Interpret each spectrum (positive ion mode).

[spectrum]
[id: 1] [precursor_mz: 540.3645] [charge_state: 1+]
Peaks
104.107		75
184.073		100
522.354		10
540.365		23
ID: Likely formula C26H54NO8P ([M+H]+, ion C26H55NO8P+). Eluted at 1140 s.
Peak formulas, by exact mass: 104.107: C5H14NO+; 184.073: C5H15NO4P+; 522.354: C26H53NO7P+; 540.365: precursor

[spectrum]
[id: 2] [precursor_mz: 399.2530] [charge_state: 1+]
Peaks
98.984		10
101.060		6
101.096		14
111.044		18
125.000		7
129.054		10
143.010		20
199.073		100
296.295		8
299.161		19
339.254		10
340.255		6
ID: Small ions: 129.054 C6H9O3+, 111.044 C6H7O2+, 101.096 C6H13O+, 101.060 C5H9O2+. No confident formula. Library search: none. Eluted at 973 s.

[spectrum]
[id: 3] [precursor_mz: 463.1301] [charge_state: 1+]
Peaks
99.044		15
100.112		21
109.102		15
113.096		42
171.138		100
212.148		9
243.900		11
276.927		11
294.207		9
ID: Small ions: 171.138 C10H19O2+, 113.096 C7H13O+, 109.102 C8H13+, 100.112 C6H14N+, 99.044 C5H7O2+. Formula candidates: C16H23N4O12+, score 0.41. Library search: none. Eluted at 1153 s.

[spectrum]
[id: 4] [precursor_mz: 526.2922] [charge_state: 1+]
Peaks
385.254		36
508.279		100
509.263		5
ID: Composition C27H45NO7P+; not identified further. A better scan would help confirm this. Eluted at 913 s.

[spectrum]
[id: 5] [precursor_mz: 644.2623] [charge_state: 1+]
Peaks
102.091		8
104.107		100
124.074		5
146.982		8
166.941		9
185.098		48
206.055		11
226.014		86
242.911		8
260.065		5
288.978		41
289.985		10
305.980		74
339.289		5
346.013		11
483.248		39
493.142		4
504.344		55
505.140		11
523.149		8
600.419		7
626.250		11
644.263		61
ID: Small ions: 104.107 C5H14NO+, 102.091 C5H12NO+. Formula candidates: C28H48NNaO10PS+, score 0.11. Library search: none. Eluted at 1129 s.

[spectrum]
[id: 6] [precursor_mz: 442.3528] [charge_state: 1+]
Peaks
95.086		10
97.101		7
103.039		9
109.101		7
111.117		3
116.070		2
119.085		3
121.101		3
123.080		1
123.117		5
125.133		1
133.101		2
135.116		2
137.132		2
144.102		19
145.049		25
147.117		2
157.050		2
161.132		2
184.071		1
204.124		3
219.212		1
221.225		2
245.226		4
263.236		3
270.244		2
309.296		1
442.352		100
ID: Tentative composition C25H48NO5+. Eluted at 923 s.
Peak formulas, by exact mass: 95.086: C7H11+; 97.101: C7H13+; 103.039: C4H7O3+; 109.101: C8H13+; 111.117: C8H15+; 116.070: C5H10NO2+; 119.085: C9H11+; 121.101: C9H13+; 123.080: C8H11O+; 123.117: C9H15+; 125.133: C9H17+; 133.101: C10H13+; 135.116: C10H15+; 137.132: C10H17+; 144.102: C7H14NO2+; 145.049: C6H9O4+; 147.117: C11H15+; 157.050: C7H9O4+; 161.132: C12H17+; 204.124: C9H18NO4+; 270.244: C16H32NO2+; 442.352: precursor

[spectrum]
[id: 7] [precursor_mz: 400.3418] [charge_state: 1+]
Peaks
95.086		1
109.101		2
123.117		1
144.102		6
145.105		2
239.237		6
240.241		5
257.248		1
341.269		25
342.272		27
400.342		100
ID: Composition C23H46NO4+; not identified further. Eluted at 1072 s.
Peak formulas, by exact mass: 95.086: C7H11+; 109.101: C8H13+; 123.117: C9H15+; 144.102: C7H14NO2+; 239.237: C16H31O+; 257.248: C16H33O2+; 341.269: C20H37O4+; 400.342: precursor

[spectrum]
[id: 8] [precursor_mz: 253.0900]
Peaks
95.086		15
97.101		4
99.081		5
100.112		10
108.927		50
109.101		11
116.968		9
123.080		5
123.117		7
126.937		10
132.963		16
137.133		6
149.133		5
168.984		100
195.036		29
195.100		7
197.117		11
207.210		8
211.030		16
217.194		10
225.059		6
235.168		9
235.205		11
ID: Small ions: 123.117 C9H15+, 123.080 C8H11O+, 109.101 C8H13+, 99.081 C6H11O+, 95.086 C7H11+. No confident formula. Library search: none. Eluted at 1022 s.

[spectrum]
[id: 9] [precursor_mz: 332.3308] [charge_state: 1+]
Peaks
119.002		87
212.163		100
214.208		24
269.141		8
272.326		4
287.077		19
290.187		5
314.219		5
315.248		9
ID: Composition C23H42N+; not identified further. A better scan would help confirm this. Some main peaks are unassigned, so the spectrum may be mixed. Eluted at 950 s.

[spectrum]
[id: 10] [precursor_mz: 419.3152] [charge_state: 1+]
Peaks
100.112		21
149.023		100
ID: Tentative composition C26H43O4+. A better scan would help confirm this. Eluted at 965 s.
Peak formulas, by exact mass: 149.023: C8H5O3+

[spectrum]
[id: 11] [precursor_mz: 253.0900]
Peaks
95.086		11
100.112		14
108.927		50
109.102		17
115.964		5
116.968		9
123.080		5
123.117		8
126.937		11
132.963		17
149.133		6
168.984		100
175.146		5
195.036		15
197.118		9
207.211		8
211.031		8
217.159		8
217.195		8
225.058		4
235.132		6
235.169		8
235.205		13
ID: Small ions: 149.133 C11H17+, 123.117 C9H15+, 109.102 C8H13+, 95.086 C7H11+. No confident formula. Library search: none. Eluted at 1092 s.

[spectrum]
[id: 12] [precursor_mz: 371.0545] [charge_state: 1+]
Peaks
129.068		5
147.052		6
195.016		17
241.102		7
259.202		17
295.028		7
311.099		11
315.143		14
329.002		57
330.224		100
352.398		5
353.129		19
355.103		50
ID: Likely metal adduct ion. A better scan would help confirm this. Eluted at 1120 s.

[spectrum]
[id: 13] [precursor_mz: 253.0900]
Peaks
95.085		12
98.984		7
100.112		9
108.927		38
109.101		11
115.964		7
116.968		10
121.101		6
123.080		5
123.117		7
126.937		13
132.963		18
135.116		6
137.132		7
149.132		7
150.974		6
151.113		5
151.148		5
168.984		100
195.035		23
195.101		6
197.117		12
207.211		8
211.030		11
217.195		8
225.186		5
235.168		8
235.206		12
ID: Small ions: 149.132 C11H17+, 135.116 C10H15+, 123.117 C9H15+, 123.080 C8H11O+, 121.101 C9H13+, 109.101 C8H13+, 95.085 C7H11+. No confident formula. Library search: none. Eluted at 959 s.

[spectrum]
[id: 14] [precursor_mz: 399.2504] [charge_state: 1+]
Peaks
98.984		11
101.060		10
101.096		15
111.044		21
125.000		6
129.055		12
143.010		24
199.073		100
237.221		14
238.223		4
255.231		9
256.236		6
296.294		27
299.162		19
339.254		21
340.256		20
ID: Likely Tri(butoxyethyl)phosphate, CCCCOCCOP(=O)(OCCOCCCC)OCCOCCCC or a close isomer (C18H39O7P, [M+H]+). Eluted at 1039 s.
Peak formulas, by exact mass: 98.984: H4O4P+; 101.060: C5H9O2+; 101.096: C6H13O+; 111.044: C6H7O2+; 125.000: C2H6O4P+; 129.055: C6H9O3+; 143.010: C2H8O5P+; 199.073: C6H16O5P+; 237.221: C16H29O+; 255.231: C16H31O2+; 299.162: C12H28O6P+
Possible structures for C18H39O7P [M+H]+ (probability): Tri(butoxyethyl)phosphate, CCCCOCCOP(=O)(OCCOCCCC)OCCOCCCC (43%); other (57%)

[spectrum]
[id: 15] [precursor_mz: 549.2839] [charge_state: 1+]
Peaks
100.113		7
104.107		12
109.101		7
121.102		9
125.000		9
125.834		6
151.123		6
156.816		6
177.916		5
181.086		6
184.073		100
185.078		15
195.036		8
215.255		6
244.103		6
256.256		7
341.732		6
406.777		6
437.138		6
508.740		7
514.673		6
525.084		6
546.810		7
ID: Small ions: 151.123 C9H15N2+, 121.102 C9H13+, 109.101 C8H13+, 104.107 C5H14NO+, 100.113 C6H14N+. No confident formula. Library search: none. Eluted at 1123 s.

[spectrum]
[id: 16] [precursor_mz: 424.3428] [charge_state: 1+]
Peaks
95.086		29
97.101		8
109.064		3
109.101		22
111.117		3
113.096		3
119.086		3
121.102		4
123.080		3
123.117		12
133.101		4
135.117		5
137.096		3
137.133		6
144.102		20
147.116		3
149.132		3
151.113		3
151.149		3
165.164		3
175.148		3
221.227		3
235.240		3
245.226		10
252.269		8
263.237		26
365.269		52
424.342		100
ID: Tentative composition C25H46NO4+. Eluted at 1091 s.
Peak formulas, by exact mass: 95.086: C7H11+; 97.101: C7H13+; 109.064: C7H9O+; 109.101: C8H13+; 111.117: C8H15+; 113.096: C7H13O+; 119.086: C9H11+; 121.102: C9H13+; 123.080: C8H11O+; 123.117: C9H15+; 133.101: C10H13+; 135.117: C10H15+; 137.096: C9H13O+; 137.133: C10H17+; 144.102: C7H14NO2+; 147.116: C11H15+; 149.132: C11H17+; 165.164: C12H21+; 175.148: C13H19+; 221.227: C16H29+; 245.226: C18H29+; 252.269: C17H34N+; 263.237: C18H31O+; 365.269: C22H37O4+; 424.342: precursor

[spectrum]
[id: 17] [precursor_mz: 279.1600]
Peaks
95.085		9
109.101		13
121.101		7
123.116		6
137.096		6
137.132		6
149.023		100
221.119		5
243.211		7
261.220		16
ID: Likely formula C16H22O4 ([M+H]+, ion C16H23O4+). Eluted at 939 s.
Peak formulas, by exact mass: 95.085: C7H11+; 109.101: C8H13+; 121.101: C9H13+; 123.116: C9H15+; 137.096: C9H13O+; 137.132: C10H17+; 149.023: C8H5O3+
Possible structures for C16H22O4 [M+H]+ (probability): Dibutyl phthalate, CCCCOC(=O)c1ccccc1C(=O)OCCCC (30%); Diisobutyl phthalate, CC(C)COC(=O)c1ccccc1C(=O)OCC(C)C (7%); MEHP, CCCCC(CC)COC(=O)c1ccccc1C(=O)O (5%); other (58%)

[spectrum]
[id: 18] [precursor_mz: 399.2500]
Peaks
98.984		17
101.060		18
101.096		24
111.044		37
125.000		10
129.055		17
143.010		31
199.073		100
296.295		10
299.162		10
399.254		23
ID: Likely Tri(butoxyethyl)phosphate, CCCCOCCOP(=O)(OCCOCCCC)OCCOCCCC or a close isomer (C18H39O7P, [M+H]+). Eluted at 1132 s.
Peak formulas, by exact mass: 98.984: H4O4P+; 101.060: C5H9O2+; 101.096: C6H13O+; 111.044: C6H7O2+; 125.000: C2H6O4P+; 129.055: C6H9O3+; 143.010: C2H8O5P+; 199.073: C6H16O5P+; 299.162: C12H28O6P+; 399.254: precursor
Possible structures for C18H39O7P [M+H]+ (probability): Tri(butoxyethyl)phosphate, CCCCOCCOP(=O)(OCCOCCCC)OCCOCCCC (44%); other (56%)

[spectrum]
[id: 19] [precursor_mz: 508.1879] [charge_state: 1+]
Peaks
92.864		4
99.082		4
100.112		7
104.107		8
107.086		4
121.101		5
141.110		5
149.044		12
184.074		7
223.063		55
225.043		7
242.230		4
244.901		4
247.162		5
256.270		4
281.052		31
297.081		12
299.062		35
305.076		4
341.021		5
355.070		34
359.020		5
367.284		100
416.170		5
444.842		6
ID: Small ions: 121.101 C9H13+, 104.107 C5H14NO+, 100.112 C6H14N+. No confident formula. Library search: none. Eluted at 1144 s.

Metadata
Species: Mus musculus
Instrument: LTQ Orbitrap Velos
Material: lung
Method: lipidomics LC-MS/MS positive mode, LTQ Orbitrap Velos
Time: 2 days
Study: Mouse lung lipidome response to a wild type infectious clone of H7N9 Influenza virus and mutants
Accession: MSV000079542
